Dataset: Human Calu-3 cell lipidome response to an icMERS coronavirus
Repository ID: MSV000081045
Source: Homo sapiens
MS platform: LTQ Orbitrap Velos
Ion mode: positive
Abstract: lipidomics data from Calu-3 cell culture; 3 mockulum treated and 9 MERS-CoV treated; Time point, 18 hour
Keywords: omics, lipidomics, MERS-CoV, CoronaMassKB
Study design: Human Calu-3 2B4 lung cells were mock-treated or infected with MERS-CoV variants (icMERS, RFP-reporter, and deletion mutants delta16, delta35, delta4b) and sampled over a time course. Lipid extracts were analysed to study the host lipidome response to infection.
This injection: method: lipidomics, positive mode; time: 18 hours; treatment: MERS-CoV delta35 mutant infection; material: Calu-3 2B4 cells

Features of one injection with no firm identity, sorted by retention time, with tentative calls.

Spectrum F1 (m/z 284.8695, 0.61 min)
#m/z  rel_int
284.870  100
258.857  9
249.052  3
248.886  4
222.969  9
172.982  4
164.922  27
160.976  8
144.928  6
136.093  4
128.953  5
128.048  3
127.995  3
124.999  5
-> Likely inorganic or metal-containing ion.

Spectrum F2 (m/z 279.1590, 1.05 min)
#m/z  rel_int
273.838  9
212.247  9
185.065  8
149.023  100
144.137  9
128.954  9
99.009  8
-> Ion C16H23O4+, likely [M+H]+ of C16H22O4; structure open. Likely class: Benzene and substituted derivatives. This scan alone may not settle the call.
Chance of each structure for C16H22O4 [M+H]+: 17% Diisobutyl phthalate, CC(C)COC(=O)c1ccccc1C(=O)OCC(C)C | 5% Octyl hydrogen phthalate, CCCCCCCCOC(=O)c1ccccc1C(=O)O | 5% Dibutyl phthalate, CCCCOC(=O)c1ccccc1C(=O)OCCCC | 73% other
Fragment ions: 149.023 = C8H5O3+

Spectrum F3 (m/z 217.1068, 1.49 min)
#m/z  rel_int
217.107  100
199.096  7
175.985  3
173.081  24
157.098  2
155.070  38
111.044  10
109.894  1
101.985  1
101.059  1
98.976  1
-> [M+H]+ of C10H16O5; best candidate, uncertain: Lactone G (AA-DEG), O=C1CCCCC(=O)OCCOCCO1. This scan alone may not settle the call.
Chance of each structure: 56% Lactone G (AA-DEG), O=C1CCCCC(=O)OCCOCCO1 as [M+H]+ | 5% bis(2-hydroxyethyl) hexanedioate, O=C(CCCCC(=O)OCCO)OCCO as [M+H-H2O]+ | 39% other
Fragment ions: 111.044 = C6H7O2+ | 155.070 = C8H11O3+ loss of C2H6O2 | 173.081 = C8H13O4+ loss of C2H4O | 199.096 = C10H15O4+ loss of H2O | 217.107 = C10H17O5+ (precursor)

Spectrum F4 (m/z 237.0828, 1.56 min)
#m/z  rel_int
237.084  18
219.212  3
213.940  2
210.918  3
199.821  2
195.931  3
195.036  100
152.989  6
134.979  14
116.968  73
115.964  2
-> Probably not a sample metabolite as such: calcium adduct ion, CaC8H21O3S+.

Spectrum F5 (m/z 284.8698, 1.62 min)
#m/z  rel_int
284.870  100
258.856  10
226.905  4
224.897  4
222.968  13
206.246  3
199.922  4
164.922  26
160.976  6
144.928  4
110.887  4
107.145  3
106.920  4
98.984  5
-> Likely inorganic or metal-containing ion.

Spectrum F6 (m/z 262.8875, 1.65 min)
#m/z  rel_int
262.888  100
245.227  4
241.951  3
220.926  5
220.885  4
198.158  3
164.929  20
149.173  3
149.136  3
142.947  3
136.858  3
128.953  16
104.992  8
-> Likely inorganic or metal-containing ion. This scan alone may not settle the call.

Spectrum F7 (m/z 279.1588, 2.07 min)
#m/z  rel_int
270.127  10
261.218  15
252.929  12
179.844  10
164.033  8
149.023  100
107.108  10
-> Ion formula probably C16H23O4+. Likely class: Benzene and substituted derivatives.
Chance of each structure for C16H22O4 [M+H]+: 16% Octyl hydrogen phthalate, CCCCCCCCOC(=O)c1ccccc1C(=O)O | 3% Diisobutyl phthalate, CC(C)COC(=O)c1ccccc1C(=O)OCC(C)C | 81% other
Fragment ions: 149.023 = C8H5O3+

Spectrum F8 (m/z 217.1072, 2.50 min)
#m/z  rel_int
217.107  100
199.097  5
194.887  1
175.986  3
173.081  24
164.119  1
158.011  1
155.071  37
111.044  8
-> Mass differences fit H2O to 199.097. Candidate ion formulas, none certain: C10H17O5+ (75% of fragment height). Top candidate: [M+H]+ of C10H16O5. Assuming C10H17O5+: fragment formulas: 199.097 C10H15O4+, 173.081 C8H13O4+, 155.071 C8H11O3+, 111.044 C6H7O2+.

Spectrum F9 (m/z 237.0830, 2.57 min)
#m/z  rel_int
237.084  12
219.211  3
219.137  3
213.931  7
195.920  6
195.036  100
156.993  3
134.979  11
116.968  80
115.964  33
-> Probably not a sample metabolite as such: calcium adduct ion, CaC8H21O3S+.

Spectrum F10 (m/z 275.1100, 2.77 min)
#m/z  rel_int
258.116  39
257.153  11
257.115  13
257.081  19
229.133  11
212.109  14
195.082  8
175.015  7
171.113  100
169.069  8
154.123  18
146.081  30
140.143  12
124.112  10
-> Fragments with one fitting formula: 171.113 C8H15N2O2+, 146.081 C6H12NO3+, 124.112 C8H14N+.

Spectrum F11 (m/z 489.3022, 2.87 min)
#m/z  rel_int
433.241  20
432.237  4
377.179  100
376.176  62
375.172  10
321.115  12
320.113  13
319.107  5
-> Ion formula probably C29H44O4P+. The selected precursor is its M+2 isotope peak.

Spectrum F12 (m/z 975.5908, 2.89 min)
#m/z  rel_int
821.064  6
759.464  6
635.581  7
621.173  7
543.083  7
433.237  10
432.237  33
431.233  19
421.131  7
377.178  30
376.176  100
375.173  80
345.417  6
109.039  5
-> Ion formula probably C58H87O8P2+. The selected precursor is its M+2 isotope peak.

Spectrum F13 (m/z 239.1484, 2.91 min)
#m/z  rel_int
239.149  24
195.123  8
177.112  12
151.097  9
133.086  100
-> [M+H]+ of C10H22O6; best candidate, uncertain: pentaethylene glycol, OCCOCCOCCOCCOCCO. Likely class: Organooxygen compounds.
Chance of each structure for C10H22O6 [M+H]+: 68% pentaethylene glycol, OCCOCCOCCOCCOCCO | 32% other
Fragment ions: 133.086 = C6H13O3+ | 151.097 = C6H15O4+ loss of C4H8O2 | 177.112 = C8H17O4+ loss of C2H6O2 | 195.123 = C8H19O5+ loss of C2H4O | 239.149 = C10H23O6+ (precursor)

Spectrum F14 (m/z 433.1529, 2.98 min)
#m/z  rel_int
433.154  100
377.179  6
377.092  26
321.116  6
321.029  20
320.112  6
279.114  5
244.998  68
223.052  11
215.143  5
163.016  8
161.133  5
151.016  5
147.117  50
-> Mass differences fit C4H8 to 377.092. Fragments with one fitting formula: 161.133 C12H17+, 147.117 C11H15+.

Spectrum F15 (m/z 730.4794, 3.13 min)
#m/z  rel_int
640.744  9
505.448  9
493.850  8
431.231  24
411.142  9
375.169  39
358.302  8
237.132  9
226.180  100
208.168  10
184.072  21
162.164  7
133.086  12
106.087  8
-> Fragments with one fitting formula: 133.086 C6H13O3+, 106.087 C4H12NO2+.

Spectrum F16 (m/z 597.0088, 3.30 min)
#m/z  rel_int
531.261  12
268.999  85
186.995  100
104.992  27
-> Probably not a sample metabolite as such: salt cluster ion, C14H21O14Na8+.

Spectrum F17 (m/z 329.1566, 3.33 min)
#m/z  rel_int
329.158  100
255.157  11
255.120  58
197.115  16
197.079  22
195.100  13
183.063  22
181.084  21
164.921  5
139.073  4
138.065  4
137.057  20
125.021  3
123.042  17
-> Mass differences fit C2H2O3 to 255.157, C5H8O4 to 197.115.

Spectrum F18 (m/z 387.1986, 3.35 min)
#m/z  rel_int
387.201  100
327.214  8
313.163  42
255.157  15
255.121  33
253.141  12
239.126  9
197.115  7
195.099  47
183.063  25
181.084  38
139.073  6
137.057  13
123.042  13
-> Ion C17H32NaO8+, likely [M+Na]+ of C17H32O8; structure open.
Fragment ions: 123.042 = C5H8NaO2+ | 137.057 = C6H10NaO2+ | 139.073 = C6H12NaO2+ | 181.084 = C8H14NaO3+ | 183.063 = C7H12NaO4+ | 195.099 = C9H16NaO3+ | 197.115 = C9H18NaO3+ | 239.126 = C11H20NaO4+ | 253.141 = C12H22NaO4+ | 255.121 = C11H20NaO5+ | 255.157 = C12H24NaO4+ | 313.163 = C14H26NaO6+ loss of C3H6O2 | 387.201 = C17H32NaO8+ (precursor)

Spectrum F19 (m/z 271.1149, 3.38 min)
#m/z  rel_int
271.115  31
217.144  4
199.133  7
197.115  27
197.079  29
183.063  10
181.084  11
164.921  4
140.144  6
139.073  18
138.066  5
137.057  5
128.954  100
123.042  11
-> Mass differences fit C2H2O3 to 197.115, C5H8O4 to 139.073.

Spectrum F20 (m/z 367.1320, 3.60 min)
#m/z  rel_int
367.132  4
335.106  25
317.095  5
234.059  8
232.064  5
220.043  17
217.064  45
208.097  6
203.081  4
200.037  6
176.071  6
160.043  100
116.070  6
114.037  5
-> Likely COC(=O)C(NC(=O)Cc1ccccc1)C1NC(C(=O)O)C(C)(C)S1 (C17H22N2O5S, [M+H]+). Likely class: Carboxylic acids and derivatives.
Chance of each structure for C17H22N2O5S [M+H]+: 72% COC(=O)C(NC(=O)Cc1ccccc1)C1NC(C(=O)O)C(C)(C)S1 | 28% other
Fragment ions: 114.037 = C5H8NS+ | 116.070 = C5H10NO2+ | 160.043 = C6H10NO2S+ from *C1NC(C(=O)O)C(C)(C)S1 | 176.071 = C10H10NO2+ | 200.037 = C8H10NO3S+ | 203.081 = C11H11N2O2+ | 208.097 = C11H14NO3+ from *C(NC(=O)Cc1ccccc1)C(=O)OC | 220.043 = C11H10NO2S+ | 232.064 = C9H14NO4S+ from *C(C(=O)OC)C1NC(C(=O)O)C(C)(C)S1 | 234.059 = C12H12NO2S+ | 317.095 = C16H17N2O3S+ loss of CH6O2 | 335.106 = C16H19N2O4S+ loss of CH4O | 367.132 = C17H23N2O5S+ (precursor)

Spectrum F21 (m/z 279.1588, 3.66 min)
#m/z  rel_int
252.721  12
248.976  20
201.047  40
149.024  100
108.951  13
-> Ion formula probably C16H23O4+.
Chance of each structure for C16H22O4 [M+H]+: 27% Dibutyl phthalate, CCCCOC(=O)c1ccccc1C(=O)OCCCC | 73% other
Fragment ions: 149.024 = C8H5O3+

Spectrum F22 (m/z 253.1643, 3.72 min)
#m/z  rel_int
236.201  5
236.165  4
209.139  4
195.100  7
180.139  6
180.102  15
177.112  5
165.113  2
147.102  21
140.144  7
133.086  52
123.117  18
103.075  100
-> [M+H]+ of C11H24O6; best candidate, uncertain: 2,5,8,11,14-Pentaoxahexadecan-16-ol, COCCOCCOCCOCCOCCO. Likely class: Organooxygen compounds.
Chance of each structure for C11H24O6 [M+H]+: 61% 2,5,8,11,14-Pentaoxahexadecan-16-ol, COCCOCCOCCOCCOCCO | 39% other
Fragment ions: 103.075 = C5H11O2+ | 123.117 = C9H15+ | 133.086 = C6H13O3+ | 147.102 = C7H15O3+ | 177.112 = C8H17O4+ loss of C3H8O2 | 209.139 = C9H21O5+ loss of C2H4O

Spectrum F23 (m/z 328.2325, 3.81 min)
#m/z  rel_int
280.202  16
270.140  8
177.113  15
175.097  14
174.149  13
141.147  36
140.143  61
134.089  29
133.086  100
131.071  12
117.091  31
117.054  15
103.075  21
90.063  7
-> Ion formula probably C14H34NO7+. Likely class: Organooxygen compounds. This scan alone may not settle the call.
Fragment ions: 103.075 = C5H11O2+ | 117.054 = C5H9O3+ | 117.091 = C6H13O2+ | 131.071 = C6H11O3+ | 133.086 = C6H13O3+ | 174.149 = C9H20NO2+ | 175.097 = C8H15O4+ | 177.113 = C8H17O4+

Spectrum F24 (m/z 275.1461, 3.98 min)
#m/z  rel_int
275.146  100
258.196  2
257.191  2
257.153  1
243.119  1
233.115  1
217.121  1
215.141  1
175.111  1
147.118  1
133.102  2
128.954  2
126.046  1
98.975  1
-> Ion formula probably C11H24NaO6+. Another ion of the same compound would help confirm this.

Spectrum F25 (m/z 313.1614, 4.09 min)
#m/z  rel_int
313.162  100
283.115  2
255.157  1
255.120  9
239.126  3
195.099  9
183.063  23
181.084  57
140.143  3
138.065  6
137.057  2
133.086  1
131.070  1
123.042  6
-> Ion C14H26NaO6+, likely [M+Na]+ of C14H26O6; structure open.
Fragment ions: 123.042 = C5H8NaO2+ | 181.084 = C8H14NaO3+ | 183.063 = C7H12NaO4+ | 195.099 = C9H16NaO3+ | 239.126 = C11H20NaO4+ loss of C3H6O2 | 255.120 = C11H20NaO5+ loss of C3H6O | 313.162 = C14H26NaO6+ (precursor)

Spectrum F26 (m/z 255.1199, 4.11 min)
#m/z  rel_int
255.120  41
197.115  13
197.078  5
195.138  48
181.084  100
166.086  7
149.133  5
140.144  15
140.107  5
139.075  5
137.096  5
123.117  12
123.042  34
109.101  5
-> Ion formula probably C11H20NaO5+. This spectrum alone may not be enough to confirm it.
Fragment ions: 109.101 = C8H13+ | 123.042 = C5H8NaO2+ | 123.117 = C9H15+ | 137.096 = C9H13O+ | 139.075 = C8H11O2+ | 181.084 = C8H14NaO3+ loss of C3H6O2 | 197.078 = C8H14NaO4+ loss of C3H6O | 197.115 = C9H18NaO3+ loss of C2H2O2 | 255.120 = C11H20NaO5+ (precursor)

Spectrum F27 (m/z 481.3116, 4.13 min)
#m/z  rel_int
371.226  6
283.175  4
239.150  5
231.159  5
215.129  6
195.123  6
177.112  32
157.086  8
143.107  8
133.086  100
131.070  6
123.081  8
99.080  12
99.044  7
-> Fragments with one fitting formula: 157.086 C8H13O3+, 143.107 C8H15O2+, 133.086 C6H13O3+, 131.070 C6H11O3+, 123.081 C8H11O+, 99.080 C6H11O+. Candidate ion formulas, none certain: C25H46NaO7+ (86% of fragment height).

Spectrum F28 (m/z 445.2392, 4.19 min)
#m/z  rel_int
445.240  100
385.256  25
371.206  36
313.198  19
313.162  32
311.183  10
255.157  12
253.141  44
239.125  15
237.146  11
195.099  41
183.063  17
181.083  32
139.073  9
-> Ion formula probably C20H38NaO9+.
Fragment ions: 139.073 = C6H12NaO2+ | 181.083 = C8H14NaO3+ | 183.063 = C7H12NaO4+ | 195.099 = C9H16NaO3+ | 237.146 = C12H22NaO3+ | 239.125 = C11H20NaO4+ | 253.141 = C12H22NaO4+ | 255.157 = C12H24NaO4+ | 311.183 = C15H28NaO5+ | 313.162 = C14H26NaO6+ | 313.198 = C15H30NaO5+ | 371.206 = C19H31O7+ loss of CH7NaO2 | 445.240 = C20H38NaO9+ (precursor)

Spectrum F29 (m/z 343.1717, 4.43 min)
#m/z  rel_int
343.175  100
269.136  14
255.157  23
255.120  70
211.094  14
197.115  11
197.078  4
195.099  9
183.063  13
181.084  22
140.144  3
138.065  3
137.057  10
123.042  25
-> Mass differences fit C6H10O4 to 197.115. Candidate ion formulas, none certain: C15H28NaO7+ (92% of fragment height).
